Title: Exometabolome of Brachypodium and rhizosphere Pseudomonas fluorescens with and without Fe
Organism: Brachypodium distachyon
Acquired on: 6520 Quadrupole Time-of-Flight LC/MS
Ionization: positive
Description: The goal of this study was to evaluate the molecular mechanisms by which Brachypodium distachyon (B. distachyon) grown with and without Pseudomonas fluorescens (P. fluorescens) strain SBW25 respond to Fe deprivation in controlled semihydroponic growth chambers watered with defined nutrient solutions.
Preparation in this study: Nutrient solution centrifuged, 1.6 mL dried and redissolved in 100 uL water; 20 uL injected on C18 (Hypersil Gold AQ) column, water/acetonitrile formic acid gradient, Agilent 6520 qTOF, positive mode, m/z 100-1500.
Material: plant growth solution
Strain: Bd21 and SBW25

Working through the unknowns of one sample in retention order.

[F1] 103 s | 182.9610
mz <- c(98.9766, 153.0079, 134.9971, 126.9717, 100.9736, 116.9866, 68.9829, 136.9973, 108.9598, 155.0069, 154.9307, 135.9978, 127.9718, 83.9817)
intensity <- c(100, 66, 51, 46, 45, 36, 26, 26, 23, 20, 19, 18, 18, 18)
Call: Likely inorganic or metal-containing ion. A better scan would help confirm this. Confidence 0.78.

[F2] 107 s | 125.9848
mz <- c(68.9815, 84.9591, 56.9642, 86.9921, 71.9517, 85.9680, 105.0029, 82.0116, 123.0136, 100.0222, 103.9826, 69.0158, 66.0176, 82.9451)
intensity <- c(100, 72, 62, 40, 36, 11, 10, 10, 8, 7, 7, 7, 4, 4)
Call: Likely magnesium adduct ion: MgC3H4NOS+. Confidence 0.77.

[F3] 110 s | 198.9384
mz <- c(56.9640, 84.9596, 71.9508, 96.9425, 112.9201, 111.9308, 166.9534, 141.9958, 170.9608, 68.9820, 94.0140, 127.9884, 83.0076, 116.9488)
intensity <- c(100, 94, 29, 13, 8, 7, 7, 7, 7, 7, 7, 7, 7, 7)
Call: Likely inorganic or metal-containing ion. Confidence 0.80.

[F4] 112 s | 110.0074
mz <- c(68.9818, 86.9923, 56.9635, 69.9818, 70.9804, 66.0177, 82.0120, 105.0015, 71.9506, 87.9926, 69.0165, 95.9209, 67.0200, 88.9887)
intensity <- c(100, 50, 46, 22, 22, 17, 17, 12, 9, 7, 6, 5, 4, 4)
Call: Likely magnesium adduct ion: MgC3H4NO2+. A better scan would help confirm this. Confidence 0.69.

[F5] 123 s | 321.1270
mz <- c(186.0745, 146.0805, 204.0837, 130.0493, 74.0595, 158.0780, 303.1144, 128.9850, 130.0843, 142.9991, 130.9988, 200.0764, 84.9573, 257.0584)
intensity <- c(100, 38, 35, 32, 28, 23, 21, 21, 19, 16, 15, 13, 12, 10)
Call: Ion C12H21N2O8+, likely [M+H]+ of C12H20N2O8; structure open. Class: Carboxylic acids and derivatives. Confidence 0.81.
Annotated peaks: 303.1144: C12H19N2O7+ (loss of H2O); 204.0837: C8H14NO5+; 200.0764: C8H12N2O4+•; 186.0745: C8H12NO4+; 146.0805: C6H12NO3+; 130.0843: C6H12NO2+; 130.0493: C5H8NO3+; 74.0595: C3H8NO+
Possible structures for C12H20N2O8 [M+H]+ (probability): 3-epi-3-hydroxy-2'-deoxymugineic acid, O=C(O)C(O)CCNC(CCN1CC(O)C1C(=O)O)C(=O)O, p=0.30; Mugineic acid, O=C(O)C(O)CCNC(C(=O)O)C(O)CN1CCC1C(=O)O, p=0.30; something else, p=0.40

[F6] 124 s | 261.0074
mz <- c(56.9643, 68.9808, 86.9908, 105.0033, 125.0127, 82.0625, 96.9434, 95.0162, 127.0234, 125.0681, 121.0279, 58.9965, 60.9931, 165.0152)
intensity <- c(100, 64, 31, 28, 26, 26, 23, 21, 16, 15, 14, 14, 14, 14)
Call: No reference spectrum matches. Formula: undetermined.

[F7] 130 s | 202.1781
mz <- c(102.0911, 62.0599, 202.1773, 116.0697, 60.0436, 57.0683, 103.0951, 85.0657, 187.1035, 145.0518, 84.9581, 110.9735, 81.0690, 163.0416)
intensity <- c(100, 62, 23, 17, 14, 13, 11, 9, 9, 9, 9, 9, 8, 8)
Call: Ion C11H24NO2+, likely [M+H]+ of C11H23NO2; structure open. Confidence 0.83.
Annotated peaks: 202.1773: C11H24NO2+ (precursor); 116.0697: C5H10NO2+ (loss of C6H14); 102.0911: C5H12NO+; 81.0690: C6H9+; 62.0599: C2H8NO+; 60.0436: C2H6NO+
Possible structures for C11H23NO2 [M+H]+ (probability): 4-Hydroxy-1-(2-hydroxyethyl)-2,2,6,6-tetramethylpiperidine, CC1(C)CC(O)CC(C)(C)N1CCO, p=0.43; something else, p=0.57

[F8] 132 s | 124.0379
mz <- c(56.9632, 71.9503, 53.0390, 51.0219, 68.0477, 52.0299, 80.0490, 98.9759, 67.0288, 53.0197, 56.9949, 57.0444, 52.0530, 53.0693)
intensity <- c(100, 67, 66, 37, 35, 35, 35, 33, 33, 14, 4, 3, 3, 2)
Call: Ion C6H6NO2+, likely [M+H]+ of C6H5NO2; structure open. Some main peaks are unassigned, so the spectrum may be mixed.

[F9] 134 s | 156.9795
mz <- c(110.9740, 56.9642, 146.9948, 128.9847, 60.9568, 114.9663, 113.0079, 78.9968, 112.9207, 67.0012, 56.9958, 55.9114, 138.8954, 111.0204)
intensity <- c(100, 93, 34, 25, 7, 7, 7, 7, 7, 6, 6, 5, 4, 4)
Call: Ion formula probably C2H5O6S+. A better scan would help confirm this. Some main peaks are unassigned, so the spectrum may be mixed.

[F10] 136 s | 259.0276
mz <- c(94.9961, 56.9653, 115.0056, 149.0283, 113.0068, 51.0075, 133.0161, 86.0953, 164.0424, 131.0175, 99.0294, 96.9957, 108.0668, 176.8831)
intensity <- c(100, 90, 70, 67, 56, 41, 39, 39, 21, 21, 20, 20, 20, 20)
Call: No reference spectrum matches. Formula: undetermined.

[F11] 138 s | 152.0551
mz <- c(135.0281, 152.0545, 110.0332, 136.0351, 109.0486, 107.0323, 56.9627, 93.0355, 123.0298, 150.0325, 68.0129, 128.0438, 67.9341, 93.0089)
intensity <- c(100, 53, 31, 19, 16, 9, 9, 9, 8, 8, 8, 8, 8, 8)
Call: The ion is C5H6N5O+. A better scan would help confirm this. Confidence 0.98.
Annotated peaks: 152.0545: C5H6N5O+ (precursor); 135.0281: C5H3N4O+ (loss of NH3); 123.0298: C4H3N4O+ (loss of CH3N); 110.0332: C4H4N3O+ (loss of CH2N2); 68.0129: C3H2NO+ (loss of C2H4N4)

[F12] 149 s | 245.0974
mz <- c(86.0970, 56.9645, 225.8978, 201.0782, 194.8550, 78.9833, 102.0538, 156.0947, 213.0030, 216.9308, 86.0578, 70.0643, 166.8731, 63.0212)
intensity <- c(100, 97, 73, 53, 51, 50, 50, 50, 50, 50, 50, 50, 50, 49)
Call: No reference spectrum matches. Formula: undetermined.

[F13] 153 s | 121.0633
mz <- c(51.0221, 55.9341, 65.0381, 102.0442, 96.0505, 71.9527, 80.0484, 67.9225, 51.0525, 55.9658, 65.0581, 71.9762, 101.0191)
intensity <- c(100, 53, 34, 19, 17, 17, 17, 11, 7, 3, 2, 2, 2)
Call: Ion formula probably C8H9O+. A better scan would help confirm this. Confidence 0.77.
Annotated peaks: 65.0381: C5H5+ (loss of C3H4O); 51.0221: C4H3+ (loss of C4H6O)

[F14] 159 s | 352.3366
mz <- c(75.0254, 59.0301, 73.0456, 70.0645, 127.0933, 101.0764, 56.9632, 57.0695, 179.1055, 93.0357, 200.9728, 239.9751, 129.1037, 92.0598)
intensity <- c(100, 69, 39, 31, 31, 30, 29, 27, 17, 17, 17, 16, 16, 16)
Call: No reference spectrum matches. Formula: undetermined. By mass alone: 70.0645 C4H8N+, 57.0695 C4H9+. Commonly read as 70.0645 (proline immonium), though other structures fit.

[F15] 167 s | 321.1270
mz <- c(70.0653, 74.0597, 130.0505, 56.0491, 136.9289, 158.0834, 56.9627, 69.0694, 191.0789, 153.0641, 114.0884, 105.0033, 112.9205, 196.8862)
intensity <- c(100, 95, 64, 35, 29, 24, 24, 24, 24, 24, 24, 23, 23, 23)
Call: Tentatively Mugineic acid, O=C(O)C(O)CCNC(C(=O)O)C(O)CN1CCC1C(=O)O (C12H20N2O8, [M+H]+). Confidence 0.69.
Annotated peaks: 191.0789: C10H11N2O2+; 158.0834: C10H10N2+•; 153.0641: C7H9N2O2+; 130.0505: C8H6N2+•; 74.0597: C3H8NO+; 70.0653: C4H8N+; 69.0694: C5H9+; 56.0491: C3H6N+
Possible structures for C12H20N2O8 [M+H]+ (probability): Mugineic acid, O=C(O)C(O)CCNC(C(=O)O)C(O)CN1CCC1C(=O)O, p=0.69; something else, p=0.31

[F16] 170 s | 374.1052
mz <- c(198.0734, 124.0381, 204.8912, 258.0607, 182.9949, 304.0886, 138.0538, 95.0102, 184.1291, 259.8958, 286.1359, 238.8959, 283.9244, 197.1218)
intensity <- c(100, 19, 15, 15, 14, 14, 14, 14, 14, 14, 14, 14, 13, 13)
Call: Ion formula probably C15H20NO10+.

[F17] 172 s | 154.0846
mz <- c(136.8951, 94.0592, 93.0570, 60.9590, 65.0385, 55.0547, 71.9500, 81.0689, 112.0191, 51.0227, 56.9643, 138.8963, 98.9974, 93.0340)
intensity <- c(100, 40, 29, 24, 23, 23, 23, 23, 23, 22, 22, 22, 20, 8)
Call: Ion formula probably C8H12NO2+. Some main peaks are unassigned, so the spectrum may be mixed.

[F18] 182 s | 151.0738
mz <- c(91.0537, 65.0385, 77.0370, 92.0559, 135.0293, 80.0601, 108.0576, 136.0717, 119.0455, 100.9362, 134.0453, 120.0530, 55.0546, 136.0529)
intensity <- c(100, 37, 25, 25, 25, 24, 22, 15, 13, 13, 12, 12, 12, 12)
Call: Ion C9H11O2+, likely [M+H]+ of C9H10O2; structure open.

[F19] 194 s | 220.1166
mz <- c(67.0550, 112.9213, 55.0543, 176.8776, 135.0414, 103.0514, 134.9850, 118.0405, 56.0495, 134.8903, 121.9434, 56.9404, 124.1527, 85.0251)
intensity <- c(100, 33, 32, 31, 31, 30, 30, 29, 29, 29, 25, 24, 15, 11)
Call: Ion formula probably C9H18NO5+. Some main peaks are unassigned, so the spectrum may be mixed.

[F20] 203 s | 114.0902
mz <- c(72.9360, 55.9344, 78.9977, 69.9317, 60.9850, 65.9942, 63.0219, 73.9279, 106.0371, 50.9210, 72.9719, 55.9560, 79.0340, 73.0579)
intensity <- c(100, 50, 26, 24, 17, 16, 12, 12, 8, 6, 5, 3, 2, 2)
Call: Likely inorganic or metal-containing ion. Confidence 0.80.

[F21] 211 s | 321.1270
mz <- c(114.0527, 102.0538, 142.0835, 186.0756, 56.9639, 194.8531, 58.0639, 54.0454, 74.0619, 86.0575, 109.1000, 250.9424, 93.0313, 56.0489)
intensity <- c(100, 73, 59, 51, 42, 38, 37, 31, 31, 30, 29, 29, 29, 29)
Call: Ion formula probably C12H21N2O8+.

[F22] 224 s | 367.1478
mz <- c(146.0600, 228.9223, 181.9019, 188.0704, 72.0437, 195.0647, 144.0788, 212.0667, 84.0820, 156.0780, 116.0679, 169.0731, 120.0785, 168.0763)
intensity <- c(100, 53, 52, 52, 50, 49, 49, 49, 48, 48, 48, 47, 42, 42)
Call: The ion is C17H23N2O7+. A better scan would help confirm this.

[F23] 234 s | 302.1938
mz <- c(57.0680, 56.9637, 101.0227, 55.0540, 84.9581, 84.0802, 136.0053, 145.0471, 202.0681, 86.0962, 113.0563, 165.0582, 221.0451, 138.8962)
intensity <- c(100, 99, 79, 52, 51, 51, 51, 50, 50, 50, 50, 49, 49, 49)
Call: Ion formula probably C15H28NO5+. A better scan would help confirm this. Some main peaks are unassigned, so the spectrum may be mixed.

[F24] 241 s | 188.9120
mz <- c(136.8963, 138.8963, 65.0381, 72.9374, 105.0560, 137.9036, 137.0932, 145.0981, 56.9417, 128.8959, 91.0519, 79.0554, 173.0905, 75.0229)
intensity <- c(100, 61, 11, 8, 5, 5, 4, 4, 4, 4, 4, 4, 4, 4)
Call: Likely inorganic or metal-containing ion. Confidence 0.80.

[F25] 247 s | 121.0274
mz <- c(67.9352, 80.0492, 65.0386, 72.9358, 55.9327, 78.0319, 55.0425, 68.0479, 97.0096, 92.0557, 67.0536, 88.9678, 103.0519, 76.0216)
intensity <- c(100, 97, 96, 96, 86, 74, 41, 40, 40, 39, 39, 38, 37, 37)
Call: Ion formula probably C7H5O2+. Some main peaks are unassigned, so the spectrum may be mixed.

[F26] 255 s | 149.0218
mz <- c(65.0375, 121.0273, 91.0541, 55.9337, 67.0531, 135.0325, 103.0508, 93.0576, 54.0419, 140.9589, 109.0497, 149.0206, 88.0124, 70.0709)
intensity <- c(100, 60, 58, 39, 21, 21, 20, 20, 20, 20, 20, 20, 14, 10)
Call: The ion is C8H5O3+. Some main peaks are unassigned, so the spectrum may be mixed.

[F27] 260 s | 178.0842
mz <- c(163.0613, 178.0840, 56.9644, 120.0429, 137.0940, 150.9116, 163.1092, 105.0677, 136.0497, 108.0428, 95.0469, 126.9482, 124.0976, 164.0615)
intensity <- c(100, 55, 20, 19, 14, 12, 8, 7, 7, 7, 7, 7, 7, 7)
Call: Ion formula probably C10H12NO2+. Confidence 0.57.
Annotated peaks: 178.0840: C10H12NO2+ (precursor); 163.0613: C9H9NO2+•; 120.0429: C7H6NO+ (loss of C3H6O); 108.0428: C6H6NO+ (loss of C4H6O)

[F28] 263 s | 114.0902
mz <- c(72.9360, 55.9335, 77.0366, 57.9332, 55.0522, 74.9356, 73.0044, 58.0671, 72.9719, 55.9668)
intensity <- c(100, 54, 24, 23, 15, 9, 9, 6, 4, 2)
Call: Ion formula probably C6H12NO+. A better scan would help confirm this. Some main peaks are unassigned, so the spectrum may be mixed.

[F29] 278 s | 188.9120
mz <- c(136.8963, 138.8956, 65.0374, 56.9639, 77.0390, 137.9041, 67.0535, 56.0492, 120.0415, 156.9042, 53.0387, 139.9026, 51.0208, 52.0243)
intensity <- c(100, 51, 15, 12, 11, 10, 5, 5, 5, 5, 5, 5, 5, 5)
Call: Likely inorganic or metal-containing ion. Confidence 0.80.
